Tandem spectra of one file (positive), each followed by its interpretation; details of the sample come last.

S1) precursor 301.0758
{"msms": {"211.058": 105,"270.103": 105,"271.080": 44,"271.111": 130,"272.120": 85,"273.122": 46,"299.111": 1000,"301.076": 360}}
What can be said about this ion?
Tentative composition C18H15NaOP+. Another ion of the same compound would help confirm this. Much of the strong signal is not assigned to this ion. tR 9.3 min.

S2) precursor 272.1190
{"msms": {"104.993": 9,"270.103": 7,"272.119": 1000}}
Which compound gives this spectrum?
The ion is C18H14N3+. This scan alone may not settle the call. tR 9.4 min.

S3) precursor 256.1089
{"msms": {"186.067": [1000, "C10H8N3O+ loss of C4H6O"],"187.070": 84}}
Identity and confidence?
Tentative composition C14H14N3O2+. Confidence 0.70. tR 9.4 min.

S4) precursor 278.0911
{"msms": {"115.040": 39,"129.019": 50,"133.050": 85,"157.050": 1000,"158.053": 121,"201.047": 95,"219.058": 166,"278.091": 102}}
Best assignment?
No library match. Tentative formulas, best first: C9H17N3O5P+ 0.14. tR 9.4 min.

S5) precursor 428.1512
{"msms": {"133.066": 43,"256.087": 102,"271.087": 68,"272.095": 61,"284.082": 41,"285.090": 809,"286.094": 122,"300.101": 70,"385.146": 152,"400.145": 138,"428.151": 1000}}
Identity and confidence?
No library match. Formula: undetermined. Neutral losses: HNCO to 385.146. tR 9.5 min.

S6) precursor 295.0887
{"msms": {"77.040": 7,"157.050": 18,"201.047": 89,"202.050": 9,"219.058": [207, "C12H12O2P+ loss of C6H4"],"220.061": 22,"235.052": 75,"236.056": 9,"295.089": [1000, "C18H16O2P+ precursor"]}}
Best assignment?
Likely O=P(Oc1ccccc1)(c1ccccc1)c1ccccc1 (C18H15O2P, [M+H]+). Likely class: Benzene and substituted derivatives. Confidence 0.74. tR 9.6 min.
Candidates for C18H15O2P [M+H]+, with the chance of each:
  74% O=P(Oc1ccccc1)(c1ccccc1)c1ccccc1
  26% not listed

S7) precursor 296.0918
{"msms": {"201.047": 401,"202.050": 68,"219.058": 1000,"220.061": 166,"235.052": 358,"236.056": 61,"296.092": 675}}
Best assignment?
Tentatively O=P(Oc1ccccc1)(c1ccccc1)c1ccccc1 (C18H15O2P, [M+H]+). What was isolated is the M+1 isotope of that ion. Confidence 0.64. tR 9.6 min.

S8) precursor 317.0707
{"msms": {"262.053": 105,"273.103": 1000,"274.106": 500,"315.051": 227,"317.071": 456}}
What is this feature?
The ion is C18H15NaO2P+. Another ion of the same compound would help confirm this. Much of the strong signal is not assigned to this ion. tR 9.6 min.

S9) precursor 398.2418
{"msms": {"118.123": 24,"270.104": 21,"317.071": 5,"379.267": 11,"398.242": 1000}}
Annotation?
Tentative composition C21H33N3NaO3+. Another ion of the same compound would help confirm this. tR 9.6 min.

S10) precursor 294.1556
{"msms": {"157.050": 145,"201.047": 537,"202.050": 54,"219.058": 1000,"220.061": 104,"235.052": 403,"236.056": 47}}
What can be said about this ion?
The ion is C12H24NO7+. Much of the strong signal is not assigned to this ion. tR 9.6 min.

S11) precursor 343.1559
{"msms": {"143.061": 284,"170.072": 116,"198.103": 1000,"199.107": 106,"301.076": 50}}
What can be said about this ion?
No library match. Tentative formulas, best first: C13H23N6O3S+ 0.19. Low-mass fragments fit 170.072 C10H8N3+, 143.061 C9H7N2+. tR 9.6 min.

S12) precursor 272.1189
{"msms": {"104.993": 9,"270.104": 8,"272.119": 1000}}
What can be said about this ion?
The ion is C18H14N3+. This scan alone may not settle the call. tR 9.6 min.

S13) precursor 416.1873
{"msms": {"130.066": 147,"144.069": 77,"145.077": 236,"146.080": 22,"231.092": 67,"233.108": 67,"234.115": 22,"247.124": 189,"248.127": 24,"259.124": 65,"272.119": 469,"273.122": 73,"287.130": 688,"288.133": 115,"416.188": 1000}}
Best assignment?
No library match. Formula: undetermined. Low-mass fragments fit 145.077 C9H9N2+, 130.066 C9H8N+. Commonly read as 130.066 (indole methylene), though other structures fit. tR 9.6 min.

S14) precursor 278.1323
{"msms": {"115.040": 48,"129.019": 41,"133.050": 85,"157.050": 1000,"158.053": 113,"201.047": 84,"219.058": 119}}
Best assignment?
Likely Triethyl citrate, CCOC(=O)CC(O)(CC(=O)OCC)C(=O)OCC (C12H20O7, [M+H]+). Likely class: Carboxylic acids and derivatives. What was isolated is the M+1 isotope of that ion. Confidence 0.85. tR 9.6 min.

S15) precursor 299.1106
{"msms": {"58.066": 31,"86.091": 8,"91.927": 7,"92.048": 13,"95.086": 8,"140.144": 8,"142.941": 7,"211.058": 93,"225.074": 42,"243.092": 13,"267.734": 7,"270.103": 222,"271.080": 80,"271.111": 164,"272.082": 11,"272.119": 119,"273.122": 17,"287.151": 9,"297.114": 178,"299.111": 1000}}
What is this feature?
The ion is C12H20NaO7+. tR 9.7 min.

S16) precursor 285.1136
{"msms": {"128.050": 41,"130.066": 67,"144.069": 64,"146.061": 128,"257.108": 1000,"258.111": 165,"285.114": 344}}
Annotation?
Tentative composition C18H13N4+. tR 9.7 min.

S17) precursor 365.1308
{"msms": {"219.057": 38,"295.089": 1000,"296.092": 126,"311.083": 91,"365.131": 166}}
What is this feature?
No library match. Tentative formulas, best first: C21H18FN2O3+ 0.33. tR 9.7 min.

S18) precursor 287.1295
{"msms": {"143.061": [43, "C9H7N2+"],"144.069": [570, "C9H8N2+•"],"145.072": 44,"257.108": 37,"258.112": 26,"270.103": [46, "C18H12N3+ loss of NH3"],"287.130": [1000, "C18H15N4+ precursor"]}}
Identity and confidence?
Tentative composition C18H15N4+. Confidence 0.64. tR 9.9 min.

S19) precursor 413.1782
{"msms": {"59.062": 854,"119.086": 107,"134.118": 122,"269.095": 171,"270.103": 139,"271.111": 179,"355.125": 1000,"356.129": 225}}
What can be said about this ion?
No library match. Formula: undetermined. Low-mass fragments fit 134.118 C6H16NO2+, 119.086 C9H11+. tR 10.0 min.

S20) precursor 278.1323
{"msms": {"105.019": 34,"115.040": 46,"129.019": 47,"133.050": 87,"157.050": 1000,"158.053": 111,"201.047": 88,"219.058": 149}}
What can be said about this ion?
Likely Triethyl citrate, CCOC(=O)CC(O)(CC(=O)OCC)C(=O)OCC (C12H20O7, [M+H]+). What was isolated is the M+1 isotope of that ion. Confidence 0.87. tR 10.2 min.

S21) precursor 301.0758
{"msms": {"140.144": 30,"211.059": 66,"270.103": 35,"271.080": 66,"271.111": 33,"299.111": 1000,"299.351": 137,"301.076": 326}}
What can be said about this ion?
Tentative composition C18H15NaOP+. Another ion of the same compound would help confirm this. Much of the strong signal is not assigned to this ion. tR 10.2 min.

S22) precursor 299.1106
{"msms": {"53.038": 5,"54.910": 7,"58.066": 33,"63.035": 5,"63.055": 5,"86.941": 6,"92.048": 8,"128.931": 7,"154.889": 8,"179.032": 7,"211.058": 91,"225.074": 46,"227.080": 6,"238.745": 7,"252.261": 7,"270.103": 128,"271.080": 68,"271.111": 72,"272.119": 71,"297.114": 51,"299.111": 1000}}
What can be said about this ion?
The ion is C12H20NaO7+. tR 10.2 min.

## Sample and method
Organism or sample type: Homo sapiens
Mass spectrometer: Q Exactive
Material: cultured cells
Data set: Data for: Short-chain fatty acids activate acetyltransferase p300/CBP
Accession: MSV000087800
